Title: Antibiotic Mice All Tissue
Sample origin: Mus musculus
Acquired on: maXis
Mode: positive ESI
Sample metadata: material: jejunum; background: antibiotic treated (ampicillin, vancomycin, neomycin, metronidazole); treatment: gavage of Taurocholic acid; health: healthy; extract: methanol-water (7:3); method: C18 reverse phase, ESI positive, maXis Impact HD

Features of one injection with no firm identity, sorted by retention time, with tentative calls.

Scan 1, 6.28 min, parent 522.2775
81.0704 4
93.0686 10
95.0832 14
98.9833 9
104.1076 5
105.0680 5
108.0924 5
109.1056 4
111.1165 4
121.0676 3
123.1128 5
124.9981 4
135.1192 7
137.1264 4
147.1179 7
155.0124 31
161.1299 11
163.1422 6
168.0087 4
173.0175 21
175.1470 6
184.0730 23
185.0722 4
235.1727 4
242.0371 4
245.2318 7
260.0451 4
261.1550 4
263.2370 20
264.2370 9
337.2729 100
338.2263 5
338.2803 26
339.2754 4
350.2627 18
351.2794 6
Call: Tentative composition C24H45NO9P+. A better scan would help confirm this. (p = 0.67).
Fragment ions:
  81.0704: C6H9+
  93.0686: C7H9+
  98.9833: H4O4P+
  104.1076: C5H14NO+
  175.1470: C13H19+
  184.0730: C5H15NO4P+
  263.2370: C18H31O+
  337.2729: C21H37O3+
  338.2803: C17H41NO3P+

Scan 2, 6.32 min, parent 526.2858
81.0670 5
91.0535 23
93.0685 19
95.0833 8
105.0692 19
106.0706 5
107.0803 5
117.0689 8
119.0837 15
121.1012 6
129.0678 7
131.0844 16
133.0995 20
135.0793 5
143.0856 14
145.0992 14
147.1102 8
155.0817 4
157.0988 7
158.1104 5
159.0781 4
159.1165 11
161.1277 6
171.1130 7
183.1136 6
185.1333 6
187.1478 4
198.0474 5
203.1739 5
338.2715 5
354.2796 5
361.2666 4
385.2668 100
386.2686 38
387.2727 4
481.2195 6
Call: Neutral losses: C2H8NO4P to 385.2668. Low-mass fragments fit 159.1165 C12H15+, 143.0856 C11H11+, 121.1012 C9H13+, 107.0803 C3H11N2O2+, 105.0692 C8H9+. No confident formula. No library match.

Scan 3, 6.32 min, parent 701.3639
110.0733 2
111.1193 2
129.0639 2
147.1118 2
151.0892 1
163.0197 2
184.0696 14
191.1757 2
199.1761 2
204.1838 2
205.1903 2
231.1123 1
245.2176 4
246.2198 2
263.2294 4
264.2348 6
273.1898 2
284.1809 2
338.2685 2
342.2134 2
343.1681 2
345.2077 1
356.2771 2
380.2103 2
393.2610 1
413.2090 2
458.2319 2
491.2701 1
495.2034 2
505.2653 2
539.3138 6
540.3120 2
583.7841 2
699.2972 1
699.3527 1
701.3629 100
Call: Neutral losses: C6H10O5 to 539.3138. Low-mass fragments fit 147.1118 C6H15N2O2+. No confident formula. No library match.

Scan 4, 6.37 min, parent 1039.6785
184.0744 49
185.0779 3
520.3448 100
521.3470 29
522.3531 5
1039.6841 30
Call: Tentative composition C52H101N2O14P2+. A better scan would help confirm this. Much of the strong signal is not assigned to this ion.

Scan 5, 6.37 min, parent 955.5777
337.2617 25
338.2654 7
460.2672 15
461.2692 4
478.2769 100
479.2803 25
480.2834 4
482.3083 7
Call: Tentative composition C46H89N2O14P2+. A better scan would help confirm this. (p = 0.81)

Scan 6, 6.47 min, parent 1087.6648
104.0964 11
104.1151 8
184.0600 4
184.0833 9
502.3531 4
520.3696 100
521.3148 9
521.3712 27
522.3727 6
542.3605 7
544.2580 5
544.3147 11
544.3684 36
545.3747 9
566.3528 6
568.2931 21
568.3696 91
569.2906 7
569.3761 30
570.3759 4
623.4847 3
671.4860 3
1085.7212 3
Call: Tentative composition C56H101N2O14P2+. A better scan would help confirm this. Much of the strong signal is not assigned to this ion.

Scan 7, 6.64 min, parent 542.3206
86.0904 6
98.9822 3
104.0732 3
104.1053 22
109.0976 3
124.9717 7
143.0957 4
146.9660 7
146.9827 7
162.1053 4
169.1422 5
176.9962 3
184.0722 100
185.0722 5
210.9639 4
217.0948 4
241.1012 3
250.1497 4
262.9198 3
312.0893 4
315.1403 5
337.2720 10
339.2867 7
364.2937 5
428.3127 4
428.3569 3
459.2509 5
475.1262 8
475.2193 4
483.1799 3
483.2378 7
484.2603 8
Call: Probably LPC 20:5, C28H48NO7P, as [M+H]+. (p = 0.74).
Fragment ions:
  146.9827: C4H4O4P+
  184.0722: C5H15NO4P+
  337.2720: C21H37O3+
  339.2867: C21H39O3+
  459.2509: C23H40O7P+ (C5H9N lost)

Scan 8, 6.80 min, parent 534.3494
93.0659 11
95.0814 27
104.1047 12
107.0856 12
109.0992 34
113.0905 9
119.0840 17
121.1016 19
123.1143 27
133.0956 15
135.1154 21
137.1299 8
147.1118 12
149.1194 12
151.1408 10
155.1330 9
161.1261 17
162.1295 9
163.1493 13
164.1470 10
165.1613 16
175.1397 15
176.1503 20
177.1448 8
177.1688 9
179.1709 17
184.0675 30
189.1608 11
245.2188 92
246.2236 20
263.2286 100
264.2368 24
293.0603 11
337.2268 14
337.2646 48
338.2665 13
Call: Tentative composition C25H54NNaO7P+. This ion alone may not settle the call. Much of the strong signal is not assigned to this ion.

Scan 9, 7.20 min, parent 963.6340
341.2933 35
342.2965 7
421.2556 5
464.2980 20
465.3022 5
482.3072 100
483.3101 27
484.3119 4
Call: Tentative composition C46H97N2O14P2+. A better scan would help confirm this. (p = 0.79).
Fragment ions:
  341.2933: C23H37N2+
  464.2980: C26H42NO6+

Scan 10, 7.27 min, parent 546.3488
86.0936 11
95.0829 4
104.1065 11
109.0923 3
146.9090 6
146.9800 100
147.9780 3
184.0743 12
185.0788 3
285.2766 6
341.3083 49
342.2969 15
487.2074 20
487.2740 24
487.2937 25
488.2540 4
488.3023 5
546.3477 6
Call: The ion is C26H54NNaO7P+. A better scan would help confirm this.

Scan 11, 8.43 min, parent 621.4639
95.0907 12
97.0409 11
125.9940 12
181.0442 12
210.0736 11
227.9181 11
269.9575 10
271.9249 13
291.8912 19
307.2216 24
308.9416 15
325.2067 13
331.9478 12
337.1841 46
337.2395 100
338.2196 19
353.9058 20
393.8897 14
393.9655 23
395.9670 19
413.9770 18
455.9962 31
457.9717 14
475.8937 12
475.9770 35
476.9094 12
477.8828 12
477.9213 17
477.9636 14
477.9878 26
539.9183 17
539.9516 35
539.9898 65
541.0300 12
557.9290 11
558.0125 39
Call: Tentative composition C35H66NaO7+. A better scan would help confirm this.

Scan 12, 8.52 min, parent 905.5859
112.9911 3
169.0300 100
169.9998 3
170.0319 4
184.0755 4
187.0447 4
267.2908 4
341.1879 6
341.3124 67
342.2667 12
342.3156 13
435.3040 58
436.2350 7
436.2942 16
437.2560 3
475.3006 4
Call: Tentative composition C44H91O14P2+. A better scan would help confirm this.

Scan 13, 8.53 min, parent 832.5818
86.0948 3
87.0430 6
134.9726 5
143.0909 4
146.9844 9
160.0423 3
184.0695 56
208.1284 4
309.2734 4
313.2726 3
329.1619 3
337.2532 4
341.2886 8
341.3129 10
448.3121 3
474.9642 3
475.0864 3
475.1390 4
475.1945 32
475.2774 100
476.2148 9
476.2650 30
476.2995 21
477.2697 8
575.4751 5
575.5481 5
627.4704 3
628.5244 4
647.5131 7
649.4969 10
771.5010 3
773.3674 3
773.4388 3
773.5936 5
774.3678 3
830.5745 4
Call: Tentative composition C48H83NO8P+.

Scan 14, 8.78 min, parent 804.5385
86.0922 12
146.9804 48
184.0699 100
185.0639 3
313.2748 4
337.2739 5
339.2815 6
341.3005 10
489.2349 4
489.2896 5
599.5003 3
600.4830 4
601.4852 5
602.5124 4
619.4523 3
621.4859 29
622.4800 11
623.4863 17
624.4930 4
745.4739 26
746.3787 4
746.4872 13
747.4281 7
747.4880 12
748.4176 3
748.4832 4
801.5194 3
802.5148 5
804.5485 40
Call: Ion C42H79NO11P+, likely [M+H]+ of C42H78NO11P; structure open.

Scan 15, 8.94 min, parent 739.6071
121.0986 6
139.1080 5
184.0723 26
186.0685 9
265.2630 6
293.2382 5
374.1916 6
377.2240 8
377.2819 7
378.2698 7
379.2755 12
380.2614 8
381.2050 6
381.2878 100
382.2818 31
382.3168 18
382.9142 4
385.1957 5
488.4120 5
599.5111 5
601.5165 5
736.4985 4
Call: The ion is C42H84NaO8+. A better scan would help confirm this.

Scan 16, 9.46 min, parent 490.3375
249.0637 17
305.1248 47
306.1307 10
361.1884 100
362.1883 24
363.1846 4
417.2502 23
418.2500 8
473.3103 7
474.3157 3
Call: No confident formula. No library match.
